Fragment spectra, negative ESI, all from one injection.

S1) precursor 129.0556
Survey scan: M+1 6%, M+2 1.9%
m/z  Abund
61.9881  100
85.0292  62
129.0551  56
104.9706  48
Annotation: Tentative composition C6H9O3-. Much of the strong signal is not assigned to this ion. Eluted at 31 s. CE 35.

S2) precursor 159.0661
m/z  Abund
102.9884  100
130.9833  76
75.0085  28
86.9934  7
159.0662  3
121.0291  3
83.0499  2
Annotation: Tentative composition C7H11O4-. This scan alone may not settle the call. Much of the strong signal is not assigned to this ion. The spectrum may be mixed. Eluted at 32 s. CE 35.

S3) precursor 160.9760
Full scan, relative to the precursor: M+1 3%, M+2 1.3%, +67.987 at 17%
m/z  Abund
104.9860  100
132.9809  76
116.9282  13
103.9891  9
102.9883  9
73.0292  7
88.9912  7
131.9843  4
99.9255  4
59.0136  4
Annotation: Likely inorganic or metal-containing ion. Eluted at 30 s. CE 35.

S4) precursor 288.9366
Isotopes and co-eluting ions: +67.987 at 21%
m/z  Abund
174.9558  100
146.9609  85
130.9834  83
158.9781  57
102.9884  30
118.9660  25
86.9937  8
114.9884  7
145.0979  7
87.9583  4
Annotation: Likely inorganic or metal-containing ion. Eluted at 31 s. CE 35.

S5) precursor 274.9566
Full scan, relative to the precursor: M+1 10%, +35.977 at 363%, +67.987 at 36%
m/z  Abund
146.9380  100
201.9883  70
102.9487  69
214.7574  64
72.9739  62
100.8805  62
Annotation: Likely inorganic or metal-containing ion. Eluted at 32 s. CE 35.

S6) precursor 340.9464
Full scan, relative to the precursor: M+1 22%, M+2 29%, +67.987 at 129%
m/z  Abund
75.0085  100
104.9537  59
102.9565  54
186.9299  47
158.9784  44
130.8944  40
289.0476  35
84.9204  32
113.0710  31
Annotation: Likely inorganic or metal-containing ion. Eluted at 33 s. CE 35.

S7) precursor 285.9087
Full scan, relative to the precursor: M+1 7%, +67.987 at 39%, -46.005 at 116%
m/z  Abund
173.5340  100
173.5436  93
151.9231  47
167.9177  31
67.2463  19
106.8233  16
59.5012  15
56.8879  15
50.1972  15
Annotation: Likely inorganic or metal-containing ion. This scan alone may not settle the call. Eluted at 32 s. CE 35.

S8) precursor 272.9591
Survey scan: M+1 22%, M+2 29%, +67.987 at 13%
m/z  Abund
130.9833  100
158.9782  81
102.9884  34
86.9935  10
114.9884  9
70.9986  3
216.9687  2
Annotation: Likely inorganic or metal-containing ion. Eluted at 31 s. CE 35.

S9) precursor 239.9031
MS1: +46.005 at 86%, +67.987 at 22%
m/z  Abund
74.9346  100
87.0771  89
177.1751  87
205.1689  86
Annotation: Probably not a sample metabolite as such: iron adduct ion, FeC3H4O7S-. This scan alone may not settle the call. Eluted at 32 s. CE 35.

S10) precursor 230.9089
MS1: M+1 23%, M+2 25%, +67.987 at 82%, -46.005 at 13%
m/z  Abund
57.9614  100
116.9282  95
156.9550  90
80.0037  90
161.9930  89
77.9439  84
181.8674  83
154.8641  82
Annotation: Likely inorganic or metal-containing ion. Eluted at 33 s. CE 35.

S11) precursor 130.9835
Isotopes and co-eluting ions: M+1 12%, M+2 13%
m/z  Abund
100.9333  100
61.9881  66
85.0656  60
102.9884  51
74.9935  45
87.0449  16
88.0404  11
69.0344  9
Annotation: Neutral losses: CO to 102.9884. No formula scored well. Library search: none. Eluted at 30 s. CE 35.

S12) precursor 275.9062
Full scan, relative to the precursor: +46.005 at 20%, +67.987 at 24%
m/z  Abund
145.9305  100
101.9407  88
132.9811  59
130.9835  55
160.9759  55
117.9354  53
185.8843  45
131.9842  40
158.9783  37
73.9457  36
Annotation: Likely inorganic or metal-containing ion. Eluted at 31 s. CE 35.

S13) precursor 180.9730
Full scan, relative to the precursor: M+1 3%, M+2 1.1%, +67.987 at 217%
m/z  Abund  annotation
112.9853  100  C2F3O2- (CHNaO2 lost)
84.9904  4  CF3O- (C2HNaO3 lost)
96.9598  3
Annotation: [M-H+HCOONa]- of C2HF3O2; best candidate, uncertain: Trifluoroacetic acid, O=C(O)C(F)(F)F. This ion alone may not settle the call. Eluted at 34 s. CE 35.

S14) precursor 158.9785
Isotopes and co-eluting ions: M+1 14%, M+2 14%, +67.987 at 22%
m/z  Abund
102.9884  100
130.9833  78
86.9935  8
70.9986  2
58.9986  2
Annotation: Probably not a sample metabolite as such: magnesium adduct ion, MgC3H3O6-. Eluted at 29 s. CE 35.

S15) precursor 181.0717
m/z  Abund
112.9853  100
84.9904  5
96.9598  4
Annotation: Tentative composition C6H13O6-. This scan alone may not settle the call. Much of the strong signal is not assigned to this ion. The spectrum may be mixed. Eluted at 33 s. CE 35.

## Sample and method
Species: Homo sapiens
Mass spectrometer: Thermo Fusion Tribrid Orbitrap
Preparation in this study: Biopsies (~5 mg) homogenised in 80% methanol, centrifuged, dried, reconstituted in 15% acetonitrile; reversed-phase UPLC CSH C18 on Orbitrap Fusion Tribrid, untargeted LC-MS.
Clinical group: ulcerative colitis
Treatment: before FMT-AID
Material: colon biopsy
Run details: factor: Pre-FMT; sample source: Biopsy
Dataset: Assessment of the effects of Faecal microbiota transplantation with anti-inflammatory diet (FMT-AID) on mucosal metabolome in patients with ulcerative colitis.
